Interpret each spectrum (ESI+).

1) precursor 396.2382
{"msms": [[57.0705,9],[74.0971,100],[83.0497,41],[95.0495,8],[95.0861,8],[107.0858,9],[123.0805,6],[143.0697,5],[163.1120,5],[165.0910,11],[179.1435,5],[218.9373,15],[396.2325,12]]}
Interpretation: Best ion formula, uncertain: C21H34NO6+. It comes off at 453 s.
Peaks: m/z 179.1435 C12H19O+; m/z 165.0910 C10H13O2+; m/z 163.1120 C11H15O+; m/z 143.0697 C7H11O3+; m/z 123.0805 C8H11O+; m/z 107.0858 C8H11+; m/z 95.0861 C7H11+; m/z 95.0495 C6H7O+; m/z 83.0497 C5H7O+; m/z 74.0971 C4H12N+; m/z 57.0705 C4H9+

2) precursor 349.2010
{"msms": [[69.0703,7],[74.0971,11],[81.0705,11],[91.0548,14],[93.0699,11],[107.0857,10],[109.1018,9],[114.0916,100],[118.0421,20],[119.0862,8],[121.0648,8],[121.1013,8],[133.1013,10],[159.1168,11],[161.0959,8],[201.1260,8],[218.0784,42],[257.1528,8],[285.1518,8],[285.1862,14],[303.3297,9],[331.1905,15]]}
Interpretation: Best ion formula, uncertain: C20H29O5+. Much of the strong signal is not assigned to this ion. It comes off at 455 s.

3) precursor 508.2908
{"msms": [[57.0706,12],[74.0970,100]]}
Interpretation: Best ion formula, uncertain: C27H42NO8+. A better scan would help confirm this. It comes off at 456 s.
Peaks: m/z 74.0970 C4H12N+; m/z 57.0706 C4H9+

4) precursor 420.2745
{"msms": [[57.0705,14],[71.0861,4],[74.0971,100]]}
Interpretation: Ranked ion formulas (unconfirmed): C24H38NO5+ (70% of fragment height). Assuming C24H38NO5+: assigned ions: 74.0971 C4H12N+, 71.0861 C5H11+, 57.0705 C4H9+. It comes off at 456 s.

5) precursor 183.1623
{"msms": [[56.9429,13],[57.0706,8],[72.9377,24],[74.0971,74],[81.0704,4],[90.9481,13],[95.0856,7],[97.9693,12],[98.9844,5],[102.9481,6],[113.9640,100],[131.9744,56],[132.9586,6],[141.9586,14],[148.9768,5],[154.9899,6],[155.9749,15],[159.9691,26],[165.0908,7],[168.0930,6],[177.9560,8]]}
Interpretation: By mass alone: 74.0971 C4H12N+. It comes off at 456 s.

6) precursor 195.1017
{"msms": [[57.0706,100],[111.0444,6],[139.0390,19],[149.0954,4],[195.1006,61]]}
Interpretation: Losses from the precursor: C4H8 to 139.0390. By mass alone: 139.0390 C7H7O3+, 111.0444 C6H7O2+. It comes off at 458 s.

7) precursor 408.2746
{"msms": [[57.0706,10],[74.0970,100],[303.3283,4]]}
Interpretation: Ion formula C23H38NO5+; adduct and structure open. A better scan would help confirm this. It comes off at 459 s.
Candidates for C23H34O5 [M+NH4]+, with the chance of each: 0.25 Mevastatin, CCC(C)C(=O)OC1CCC=C2C=CC(C)C(CCC3CC(O)CC(=O)O3)C21; 0.75 other
Peaks: m/z 74.0970 C4H12N+; m/z 57.0706 C4H9+

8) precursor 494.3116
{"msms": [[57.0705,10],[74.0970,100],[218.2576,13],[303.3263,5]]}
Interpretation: Best ion formula, uncertain: C27H44NO7+. This ion alone may not settle the call. It comes off at 459 s.
Peaks: m/z 74.0970 C4H12N+; m/z 57.0705 C4H9+

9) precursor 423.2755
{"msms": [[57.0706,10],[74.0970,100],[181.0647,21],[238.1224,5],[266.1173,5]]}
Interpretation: By mass alone: 74.0970 C4H12N+. Ranked ion formulas (unconfirmed): C25H35N4O2+ (63% of fragment height). It comes off at 459 s.

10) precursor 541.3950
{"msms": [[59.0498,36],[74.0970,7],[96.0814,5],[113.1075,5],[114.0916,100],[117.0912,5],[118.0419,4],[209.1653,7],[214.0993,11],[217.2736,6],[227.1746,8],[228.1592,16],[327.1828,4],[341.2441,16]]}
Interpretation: Ion formula C27H57O10+; adduct and structure open. A better scan would help confirm this. Much of the strong signal is not assigned to this ion. It comes off at 460 s.

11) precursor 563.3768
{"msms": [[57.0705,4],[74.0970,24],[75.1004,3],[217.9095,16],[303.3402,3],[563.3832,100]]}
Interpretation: By mass alone: 74.0970 C4H12N+, 57.0705 C4H9+. It comes off at 461 s.

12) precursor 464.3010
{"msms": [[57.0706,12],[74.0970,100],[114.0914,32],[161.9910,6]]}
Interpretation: Best ion formula, uncertain: C26H42NO6+. It comes off at 461 s.
Peaks: m/z 114.0914 C6H12NO+; m/z 74.0970 C4H12N+; m/z 57.0706 C4H9+

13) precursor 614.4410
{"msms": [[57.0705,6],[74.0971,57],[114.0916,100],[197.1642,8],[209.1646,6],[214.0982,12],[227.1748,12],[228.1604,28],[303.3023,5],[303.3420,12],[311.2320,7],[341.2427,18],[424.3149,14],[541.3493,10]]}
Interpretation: By mass alone: 114.0916 C6H12NO+, 74.0971 C4H12N+, 57.0705 C4H9+. It comes off at 462 s.

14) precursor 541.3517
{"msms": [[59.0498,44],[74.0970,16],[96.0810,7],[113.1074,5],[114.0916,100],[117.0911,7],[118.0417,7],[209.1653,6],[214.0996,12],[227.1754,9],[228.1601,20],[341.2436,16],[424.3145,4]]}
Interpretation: By mass alone: 117.0911 C6H13O2+, 114.0916 C6H12NO+, 113.1074 C6H13N2+, 96.0810 C6H10N+, 74.0970 C4H12N+. It comes off at 462 s.

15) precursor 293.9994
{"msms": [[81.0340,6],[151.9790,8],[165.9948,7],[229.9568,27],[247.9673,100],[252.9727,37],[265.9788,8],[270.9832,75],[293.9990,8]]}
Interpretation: Reads as inorganic or metal-containing ion. It comes off at 463 s.

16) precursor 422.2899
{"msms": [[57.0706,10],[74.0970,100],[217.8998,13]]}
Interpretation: Best ion formula, uncertain: C24H40NO5+. A better scan would help confirm this. It comes off at 467 s.
Peaks: m/z 74.0970 C4H12N+; m/z 57.0706 C4H9+

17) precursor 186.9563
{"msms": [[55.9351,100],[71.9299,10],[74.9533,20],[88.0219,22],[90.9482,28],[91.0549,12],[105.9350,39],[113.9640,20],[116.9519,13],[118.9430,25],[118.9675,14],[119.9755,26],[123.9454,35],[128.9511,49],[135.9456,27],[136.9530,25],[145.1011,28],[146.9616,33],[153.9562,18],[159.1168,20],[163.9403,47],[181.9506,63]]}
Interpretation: Reads as inorganic or metal-containing ion. It comes off at 468 s.

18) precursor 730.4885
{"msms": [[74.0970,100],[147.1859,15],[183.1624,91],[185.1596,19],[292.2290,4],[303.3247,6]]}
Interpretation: By mass alone: 74.0970 C4H12N+. Ranked ion formulas (unconfirmed): C42H68NO9+ (56% of fragment height). The first would be C42H67NO9 as [M+H]+. It comes off at 469 s.

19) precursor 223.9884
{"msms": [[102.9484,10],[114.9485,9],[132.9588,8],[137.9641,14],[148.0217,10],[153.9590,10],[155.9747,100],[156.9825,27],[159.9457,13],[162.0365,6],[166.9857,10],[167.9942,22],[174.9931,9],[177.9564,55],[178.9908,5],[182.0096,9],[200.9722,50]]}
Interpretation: Reads as inorganic or metal-containing ion. It comes off at 469 s.

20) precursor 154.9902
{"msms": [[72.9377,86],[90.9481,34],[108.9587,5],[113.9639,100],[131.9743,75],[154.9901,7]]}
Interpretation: Reads as inorganic or metal-containing ion. It comes off at 470 s.

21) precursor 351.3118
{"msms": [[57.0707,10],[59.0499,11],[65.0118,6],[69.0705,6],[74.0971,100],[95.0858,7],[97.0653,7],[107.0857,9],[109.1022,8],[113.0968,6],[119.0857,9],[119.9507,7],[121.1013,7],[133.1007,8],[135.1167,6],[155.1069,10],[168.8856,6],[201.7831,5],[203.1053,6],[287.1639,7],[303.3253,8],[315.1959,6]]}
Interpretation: By mass alone: 135.1167 C10H15+, 121.1013 C9H13+, 119.0857 C9H11+, 113.0968 C7H13O+, 107.0857 C8H11+, 97.0653 C6H9O+, 95.0858 C7H11+, 74.0971 C4H12N+, 69.0705 C5H9+. Ranked ion formulas (unconfirmed): C20H39N4O+ (46% of fragment height). It comes off at 472 s.

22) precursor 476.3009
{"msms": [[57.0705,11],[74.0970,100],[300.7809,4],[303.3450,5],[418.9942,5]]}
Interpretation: Best ion formula, uncertain: C27H42NO6+. A better scan would help confirm this. It comes off at 473 s.
Peaks: m/z 74.0970 C4H12N+; m/z 57.0705 C4H9+

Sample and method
Source given for the study: environmental samples
MS platform: Q Exactive
Sample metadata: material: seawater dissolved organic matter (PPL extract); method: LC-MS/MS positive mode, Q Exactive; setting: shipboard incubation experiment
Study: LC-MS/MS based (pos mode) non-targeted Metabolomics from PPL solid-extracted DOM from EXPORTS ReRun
Keywords: dom, EXPORTS, Marine Metabolomics
